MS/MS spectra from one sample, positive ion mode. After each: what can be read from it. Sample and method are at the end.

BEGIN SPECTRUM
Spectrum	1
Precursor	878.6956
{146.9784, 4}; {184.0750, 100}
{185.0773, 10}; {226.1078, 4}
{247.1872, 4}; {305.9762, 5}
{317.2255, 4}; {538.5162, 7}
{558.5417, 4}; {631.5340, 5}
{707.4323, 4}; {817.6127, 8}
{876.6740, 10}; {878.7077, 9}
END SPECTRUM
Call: Ion C52H97NO7P+, likely [M+H]+ of C52H96NO7P; structure open. Class: Glycerophospholipids. tR 609 s.

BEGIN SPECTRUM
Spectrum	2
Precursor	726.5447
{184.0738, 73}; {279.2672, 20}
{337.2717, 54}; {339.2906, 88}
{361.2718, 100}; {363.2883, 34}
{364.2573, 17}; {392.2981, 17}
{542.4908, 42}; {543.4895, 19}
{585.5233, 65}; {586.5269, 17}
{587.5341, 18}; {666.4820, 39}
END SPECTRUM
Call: Ion formula probably C41H77NO7P+. tR 608 s.
Peaks: 666.4820 = C38H69NO6P+ loss of C3H8O | 585.5233 = C39H69O3+ loss of C2H8NO4P | 363.2883 = C23H39O3+ | 361.2718 = C23H37O3+ | 339.2906 = C21H39O3+ | 337.2717 = C21H37O3+ | 279.2672 = C19H35O+

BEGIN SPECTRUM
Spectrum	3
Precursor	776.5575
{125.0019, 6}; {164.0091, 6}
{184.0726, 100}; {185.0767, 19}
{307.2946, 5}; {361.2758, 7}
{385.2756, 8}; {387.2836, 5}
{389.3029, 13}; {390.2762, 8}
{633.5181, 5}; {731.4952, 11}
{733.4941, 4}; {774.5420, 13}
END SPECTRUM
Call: Ion formula probably C45H79NO7P+. tR 622 s.
Peaks: 389.3029 = C25H41O3+ | 361.2758 = C23H37O3+ | 125.0019 = C2H6O4P+

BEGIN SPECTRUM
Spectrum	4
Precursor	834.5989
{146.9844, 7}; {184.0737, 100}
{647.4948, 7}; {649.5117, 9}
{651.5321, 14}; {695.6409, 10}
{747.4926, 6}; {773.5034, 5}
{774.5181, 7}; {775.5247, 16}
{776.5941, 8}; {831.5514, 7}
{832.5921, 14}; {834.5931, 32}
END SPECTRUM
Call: Likely the lipid PC 40:6 (C48H84NO8P, [M+H]+). tR 625 s.
Peaks: 776.5941 = C46H83NO6P+ loss of C2H2O2 | 775.5247 = C45H76O8P+ loss of C3H9N | 747.4926 = C43H72O8P+ loss of C5H13N | 695.6409 = C47H83O3+ loss of CH2NO5P | 146.9844 = C4H4O4P+

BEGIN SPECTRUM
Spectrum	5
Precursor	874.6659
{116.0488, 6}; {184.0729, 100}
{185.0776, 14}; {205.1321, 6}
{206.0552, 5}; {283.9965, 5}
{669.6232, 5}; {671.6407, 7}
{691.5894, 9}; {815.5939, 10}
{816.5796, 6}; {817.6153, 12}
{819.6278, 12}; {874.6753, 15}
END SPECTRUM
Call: Ion formula probably C52H93NO7P+. tR 565 s.
Peaks: 874.6753 = precursor | 819.6278 = C49H88O7P+ loss of C3H5N | 817.6153 = C49H86O7P+ loss of C3H7N | 815.5939 = C49H84O7P+ loss of C3H9N | 671.6407 = C45H83O3+ | 669.6232 = C45H81O3+ | 283.9965 = C10H7NO7P+ | 116.0488 = C8H6N+

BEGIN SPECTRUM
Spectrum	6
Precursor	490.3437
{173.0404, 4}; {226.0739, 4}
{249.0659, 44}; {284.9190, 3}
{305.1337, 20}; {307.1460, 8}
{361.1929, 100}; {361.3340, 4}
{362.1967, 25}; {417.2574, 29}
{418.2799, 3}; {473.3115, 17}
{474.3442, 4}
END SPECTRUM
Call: Ion formula probably C29H49NO3P+. tR 587 s.
Peaks: 417.2574 = C25H38O3P+ loss of C4H11N | 361.1929 = C21H30O3P+ loss of C8H19N | 307.1460 = C17H24O3P+ loss of C12H25N | 305.1337 = C17H22O3P+ loss of C12H27N | 249.0659 = C13H14O3P+
Chance of each structure for C29H45O3P [M+NH4]+: CC(C)(C)c1ccc(OP(C)(=O)Oc2ccc(C(C)(C)C)cc2C(C)(C)C)c(C(C)(C)C)c1 (0.24) | bis(2,4-ditert-butylphenyl) methyl phosphite, COP(Oc1ccc(C(C)(C)C)cc1C(C)(C)C)Oc1ccc(C(C)(C)C)cc1C(C)(C)C (0.07) | other (0.69)

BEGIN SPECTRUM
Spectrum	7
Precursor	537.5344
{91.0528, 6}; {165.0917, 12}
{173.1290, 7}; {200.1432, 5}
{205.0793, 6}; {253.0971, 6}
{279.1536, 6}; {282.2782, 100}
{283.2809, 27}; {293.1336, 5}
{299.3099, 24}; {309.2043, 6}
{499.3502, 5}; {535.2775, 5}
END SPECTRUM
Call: Tentatively N-[2-(hexadecanoylamino)ethyl]hexadecanamide, CCCCCCCCCCCCCCCC(=O)NCCNC(=O)CCCCCCCCCCCCCCC or a related isomer (C34H68N2O2, [M+H]+). Class: Fatty Acyls. tR 649 s.
Peaks: 299.3099 = C18H39N2O+ | 282.2782 = C18H36NO+ | 173.1290 = C8H17N2O2+ | 165.0917 = C10H13O2+ | 91.0528 = C7H7+
Chance of each structure for C34H68N2O2 [M+H]+: N-[2-(hexadecanoylamino)ethyl]hexadecanamide, CCCCCCCCCCCCCCCC(=O)NCCNC(=O)CCCCCCCCCCCCCCC (0.37) | other (0.63)

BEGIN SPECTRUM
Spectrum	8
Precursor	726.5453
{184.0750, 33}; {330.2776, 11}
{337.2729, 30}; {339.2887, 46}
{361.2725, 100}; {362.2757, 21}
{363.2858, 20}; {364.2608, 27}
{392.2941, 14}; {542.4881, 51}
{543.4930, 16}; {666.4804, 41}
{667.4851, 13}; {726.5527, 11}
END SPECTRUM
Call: Ion C41H77NO7P+, likely [M+H]+ of C41H76NO7P; structure open. Class: Glycerophospholipids. A better scan would help confirm this. tR 588 s.
Peaks: 726.5527 = precursor | 361.2725 = C23H37O3+ | 339.2887 = C21H39O3+ | 337.2729 = C21H37O3+

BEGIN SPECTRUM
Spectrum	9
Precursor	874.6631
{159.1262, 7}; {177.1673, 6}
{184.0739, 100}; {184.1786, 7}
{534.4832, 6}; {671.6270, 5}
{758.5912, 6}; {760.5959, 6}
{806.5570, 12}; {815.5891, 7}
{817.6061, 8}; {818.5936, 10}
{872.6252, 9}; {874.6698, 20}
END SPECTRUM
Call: Tentatively the lipid PC O-44:7 (C52H92NO7P, [M+H]+). A better scan would help confirm this. tR 569 s.
Peaks: 874.6698 = precursor | 817.6061 = C49H86O7P+ loss of C3H7N

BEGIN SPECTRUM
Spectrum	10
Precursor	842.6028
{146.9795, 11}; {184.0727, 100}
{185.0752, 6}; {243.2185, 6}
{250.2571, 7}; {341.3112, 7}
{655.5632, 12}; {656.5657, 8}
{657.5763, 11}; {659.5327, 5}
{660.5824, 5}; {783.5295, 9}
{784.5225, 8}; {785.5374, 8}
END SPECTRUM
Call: Tentatively the lipid PC O-42:9 (C50H84NO7P, [M+H]+). tR 601 s.
Peaks: 784.5225 = C46H75NO7P+ loss of C4H10 | 783.5295 = C47H76O7P+ loss of C3H9N | 656.5657 = C42H74NO4+ loss of C8H11O3P

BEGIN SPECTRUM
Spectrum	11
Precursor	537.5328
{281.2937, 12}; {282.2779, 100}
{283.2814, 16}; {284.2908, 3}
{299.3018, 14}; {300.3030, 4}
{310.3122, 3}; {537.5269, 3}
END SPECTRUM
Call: Tentatively N-[2-(hexadecanoylamino)ethyl]hexadecanamide, CCCCCCCCCCCCCCCC(=O)NCCNC(=O)CCCCCCCCCCCCCCC or a related isomer (C34H68N2O2, [M+H]+). Class: Fatty Acyls. tR 601 s.
Peaks: 282.2779 = C18H36NO+ | 281.2937 = C18H37N2+
Chance of each structure for C34H68N2O2 [M+H]+: N-[2-(hexadecanoylamino)ethyl]hexadecanamide, CCCCCCCCCCCCCCCC(=O)NCCNC(=O)CCCCCCCCCCCCCCC (0.68) | other (0.32)

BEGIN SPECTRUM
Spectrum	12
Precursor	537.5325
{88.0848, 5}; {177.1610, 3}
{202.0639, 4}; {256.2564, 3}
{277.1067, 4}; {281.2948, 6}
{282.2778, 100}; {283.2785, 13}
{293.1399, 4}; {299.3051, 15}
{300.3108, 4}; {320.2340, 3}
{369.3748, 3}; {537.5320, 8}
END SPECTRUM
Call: Tentatively N-[2-(hexadecanoylamino)ethyl]hexadecanamide, CCCCCCCCCCCCCCCC(=O)NCCNC(=O)CCCCCCCCCCCCCCC or a related isomer (C34H68N2O2, [M+H]+). Class: Fatty Acyls. tR 597 s.
Peaks: 537.5320 = precursor | 299.3051 = C18H39N2O+ | 282.2778 = C18H36NO+ | 281.2948 = C18H37N2+
Chance of each structure for C34H68N2O2 [M+H]+: N-[2-(hexadecanoylamino)ethyl]hexadecanamide, CCCCCCCCCCCCCCCC(=O)NCCNC(=O)CCCCCCCCCCCCCCC (0.66) | other (0.34)

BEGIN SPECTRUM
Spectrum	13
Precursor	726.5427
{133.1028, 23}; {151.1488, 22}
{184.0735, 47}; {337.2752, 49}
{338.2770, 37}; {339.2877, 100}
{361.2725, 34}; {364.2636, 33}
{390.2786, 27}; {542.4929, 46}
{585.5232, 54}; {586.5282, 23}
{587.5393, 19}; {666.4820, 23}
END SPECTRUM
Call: Ion formula probably C41H77NO7P+. Class: Glycerophospholipids. tR 639 s.
Peaks: 666.4820 = C38H69NO6P+ loss of C3H8O | 585.5232 = C39H69O3+ loss of C2H8NO4P | 361.2725 = C23H37O3+ | 339.2877 = C21H39O3+ | 337.2752 = C21H37O3+ | 151.1488 = C11H19+ | 133.1028 = C10H13+

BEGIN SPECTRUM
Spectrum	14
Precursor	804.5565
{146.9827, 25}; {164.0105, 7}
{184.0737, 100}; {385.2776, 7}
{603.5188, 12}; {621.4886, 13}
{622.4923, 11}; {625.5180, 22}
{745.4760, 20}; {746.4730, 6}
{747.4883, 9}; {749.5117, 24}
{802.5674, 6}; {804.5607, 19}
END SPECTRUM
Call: Ion C46H79NO8P+, likely [M+H]+ of C46H78NO8P; structure open. Class: Glycerophospholipids. tR 619 s.
Peaks: 804.5607 = precursor | 749.5117 = C43H74O8P+ loss of C3H5N | 746.4730 = C42H69NO8P+ loss of C4H10 | 745.4760 = C43H70O8P+ loss of C3H9N | 164.0105 = C4H7NO4P+

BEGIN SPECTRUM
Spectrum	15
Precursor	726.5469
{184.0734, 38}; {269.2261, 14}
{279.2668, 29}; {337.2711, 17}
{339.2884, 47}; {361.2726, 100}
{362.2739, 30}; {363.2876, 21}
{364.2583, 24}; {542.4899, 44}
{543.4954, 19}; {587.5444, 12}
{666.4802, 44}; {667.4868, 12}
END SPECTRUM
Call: Ion C41H77NO7P+, likely [M+H]+ of C41H76NO7P; structure open. A better scan would help confirm this. tR 585 s.
Peaks: 587.5444 = C39H71O3+ loss of C2H6NO4P | 364.2583 = C18H39NO4P+ | 363.2876 = C23H39O3+ | 361.2726 = C23H37O3+ | 339.2884 = C21H39O3+ | 337.2711 = C21H37O3+ | 279.2668 = C19H35O+ | 269.2261 = C20H29+

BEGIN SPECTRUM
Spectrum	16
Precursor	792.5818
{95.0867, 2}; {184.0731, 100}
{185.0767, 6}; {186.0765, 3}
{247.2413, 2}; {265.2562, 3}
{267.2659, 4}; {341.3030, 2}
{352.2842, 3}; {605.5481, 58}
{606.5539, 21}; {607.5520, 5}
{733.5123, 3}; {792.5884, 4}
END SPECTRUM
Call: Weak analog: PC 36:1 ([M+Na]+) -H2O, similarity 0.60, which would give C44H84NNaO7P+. tR 566 s.

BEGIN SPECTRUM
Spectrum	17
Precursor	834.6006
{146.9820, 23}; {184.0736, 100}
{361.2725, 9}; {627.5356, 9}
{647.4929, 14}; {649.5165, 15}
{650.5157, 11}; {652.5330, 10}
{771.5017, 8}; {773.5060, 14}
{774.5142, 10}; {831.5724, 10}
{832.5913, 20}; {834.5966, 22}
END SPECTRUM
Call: Likely the lipid PC 40:6 (C48H84NO8P, [M+H]+). tR 637 s.
Peaks: 834.5966 = precursor | 361.2725 = C23H37O3+

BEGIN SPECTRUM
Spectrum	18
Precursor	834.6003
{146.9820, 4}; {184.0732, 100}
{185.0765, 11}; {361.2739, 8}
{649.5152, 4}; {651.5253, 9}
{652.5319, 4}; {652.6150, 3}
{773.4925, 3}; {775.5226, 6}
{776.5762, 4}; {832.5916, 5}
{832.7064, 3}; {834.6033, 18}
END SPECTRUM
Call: Ion C48H85NO8P+, likely [M+H]+ of C48H84NO8P; structure open. Class: Glycerophospholipids. tR 595 s.
Peaks: 834.6033 = precursor | 775.5226 = C45H76O8P+ loss of C3H9N | 361.2739 = C23H37O3+

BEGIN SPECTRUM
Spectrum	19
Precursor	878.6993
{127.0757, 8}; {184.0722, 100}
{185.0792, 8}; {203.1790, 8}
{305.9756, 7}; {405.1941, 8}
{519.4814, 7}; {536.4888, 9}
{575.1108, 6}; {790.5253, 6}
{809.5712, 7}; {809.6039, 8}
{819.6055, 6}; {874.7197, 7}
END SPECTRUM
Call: Likely the lipid PC O-44:5 (C52H96NO7P, [M+H]+). tR 624 s.
Peaks: 536.4888 = C37H62NO+ | 519.4814 = C34H63O3+ | 203.1790 = C15H23+ | 127.0757 = C7H11O2+

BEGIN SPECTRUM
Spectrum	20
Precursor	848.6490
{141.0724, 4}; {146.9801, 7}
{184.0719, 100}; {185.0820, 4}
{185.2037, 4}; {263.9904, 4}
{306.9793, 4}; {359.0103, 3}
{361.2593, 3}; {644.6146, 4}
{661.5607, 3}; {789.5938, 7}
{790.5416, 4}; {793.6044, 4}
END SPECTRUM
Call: Ion formula probably C50H91NO7P+. tR 600 s.

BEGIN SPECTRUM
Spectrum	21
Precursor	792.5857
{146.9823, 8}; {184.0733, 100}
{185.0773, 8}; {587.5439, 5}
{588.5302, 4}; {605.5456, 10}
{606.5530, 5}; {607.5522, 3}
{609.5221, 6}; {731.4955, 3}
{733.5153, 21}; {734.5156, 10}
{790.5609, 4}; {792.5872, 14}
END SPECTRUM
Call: Ion formula probably C46H83NO7P+. A better scan would help confirm this. tR 641 s.
Peaks: 792.5872 = precursor | 734.5156 = C42H73NO7P+ loss of C4H10 | 733.5153 = C43H74O7P+ loss of C3H9N | 587.5439 = C39H71O3+

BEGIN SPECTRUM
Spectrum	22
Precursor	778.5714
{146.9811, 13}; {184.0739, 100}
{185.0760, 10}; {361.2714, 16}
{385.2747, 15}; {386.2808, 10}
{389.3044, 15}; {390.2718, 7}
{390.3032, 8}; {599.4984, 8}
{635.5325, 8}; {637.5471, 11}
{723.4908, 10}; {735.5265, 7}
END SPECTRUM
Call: Ion formula probably C45H81NO7P+. Class: Glycerophospholipids. tR 612 s.
Peaks: 390.3032 = C24H40NO3+ | 389.3044 = C25H41O3+ | 386.2808 = C21H41NO3P+ | 361.2714 = C23H37O3+

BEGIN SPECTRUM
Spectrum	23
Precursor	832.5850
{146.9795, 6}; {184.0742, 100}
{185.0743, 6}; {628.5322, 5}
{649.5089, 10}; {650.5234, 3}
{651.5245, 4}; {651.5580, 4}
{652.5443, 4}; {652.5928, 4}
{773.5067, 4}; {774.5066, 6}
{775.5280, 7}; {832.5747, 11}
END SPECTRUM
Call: Ion C48H83NO8P+, likely [M+H]+ of C48H82NO8P; structure open. Class: Glycerophospholipids. tR 605 s.
Peaks: 775.5280 = C45H76O8P+ loss of C3H7N | 774.5066 = C44H73NO8P+ loss of C4H10 | 773.5067 = C45H74O8P+ loss of C3H9N | 628.5322 = C40H70NO4+

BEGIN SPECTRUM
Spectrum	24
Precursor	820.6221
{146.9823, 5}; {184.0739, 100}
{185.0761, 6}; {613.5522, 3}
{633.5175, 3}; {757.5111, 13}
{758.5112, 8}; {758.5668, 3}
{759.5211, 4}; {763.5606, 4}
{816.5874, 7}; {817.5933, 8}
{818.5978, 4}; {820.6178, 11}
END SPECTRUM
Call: Tentatively the lipid PC O-40:6 (C48H86NO7P, [M+H]+). A better scan would help confirm this. tR 587 s.
Peaks: 820.6178 = precursor | 763.5606 = C45H80O7P+ loss of C3H7N

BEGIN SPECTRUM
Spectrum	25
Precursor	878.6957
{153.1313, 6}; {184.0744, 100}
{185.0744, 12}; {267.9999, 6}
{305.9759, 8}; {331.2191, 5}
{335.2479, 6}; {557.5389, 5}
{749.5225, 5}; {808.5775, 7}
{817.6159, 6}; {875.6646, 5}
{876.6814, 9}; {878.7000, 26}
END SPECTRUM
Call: Ion C52H97NO7P+, likely [M+H]+ of C52H96NO7P; structure open. Class: Glycerophospholipids. tR 608 s.

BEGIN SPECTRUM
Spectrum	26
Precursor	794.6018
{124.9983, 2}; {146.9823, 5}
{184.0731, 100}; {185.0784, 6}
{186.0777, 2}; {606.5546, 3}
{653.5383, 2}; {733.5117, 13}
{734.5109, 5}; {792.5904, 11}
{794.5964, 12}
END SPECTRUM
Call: Ion formula probably C46H85NO7P+. Class: Glycerophospholipids. tR 637 s.

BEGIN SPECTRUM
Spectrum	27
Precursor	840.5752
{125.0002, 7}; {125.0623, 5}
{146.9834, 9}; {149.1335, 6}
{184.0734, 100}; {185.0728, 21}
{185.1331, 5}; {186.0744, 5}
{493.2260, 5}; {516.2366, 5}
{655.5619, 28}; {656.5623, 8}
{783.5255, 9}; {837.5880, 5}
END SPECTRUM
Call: Likely the lipid PS 40:4 (C46H82NO10P, [M+H]+). tR 582 s.
Peaks: 783.5255 = C43H76O10P+ loss of C3H7N | 516.2366 = C24H39NO9P+ | 493.2260 = C22H38O10P+ | 185.1331 = C14H17+ | 149.1335 = C11H17+ | 146.9834 = C4H4O4P+ | 125.0002 = C2H6O4P+

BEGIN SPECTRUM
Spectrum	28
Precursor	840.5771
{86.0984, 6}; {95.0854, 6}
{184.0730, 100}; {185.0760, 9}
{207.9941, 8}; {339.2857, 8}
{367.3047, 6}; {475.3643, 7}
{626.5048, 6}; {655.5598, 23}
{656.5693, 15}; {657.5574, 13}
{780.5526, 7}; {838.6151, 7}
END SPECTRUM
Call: Tentatively the lipid PS 40:4 (C46H82NO10P, [M+H]+). tR 572 s.
Peaks: 780.5526 = C44H79NO8P+ loss of C2H4O2 | 657.5574 = C39H78O5P+ loss of C7H5NO5 | 475.3643 = C26H51O7+ | 367.3047 = C26H39O+ | 95.0854 = C7H11+ | 86.0984 = C5H12N+

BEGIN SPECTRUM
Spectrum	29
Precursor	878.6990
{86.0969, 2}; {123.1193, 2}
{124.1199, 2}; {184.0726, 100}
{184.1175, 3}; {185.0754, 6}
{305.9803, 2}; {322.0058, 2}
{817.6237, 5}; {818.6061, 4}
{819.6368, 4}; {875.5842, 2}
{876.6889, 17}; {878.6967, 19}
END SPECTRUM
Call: Ion C52H97NO7P+, likely [M+H]+ of C52H96NO7P; structure open. tR 578 s.

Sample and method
Source: Homo sapiens
MS platform: maXis
Preparation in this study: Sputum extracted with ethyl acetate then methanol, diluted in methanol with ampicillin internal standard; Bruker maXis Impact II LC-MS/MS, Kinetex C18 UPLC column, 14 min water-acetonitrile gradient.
Material: sputum
Method: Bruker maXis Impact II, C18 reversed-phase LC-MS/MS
Clinical group: cystic fibrosis
Extract: ethyl acetate and methanol
Project: Longitudinal CF Sputum Samples
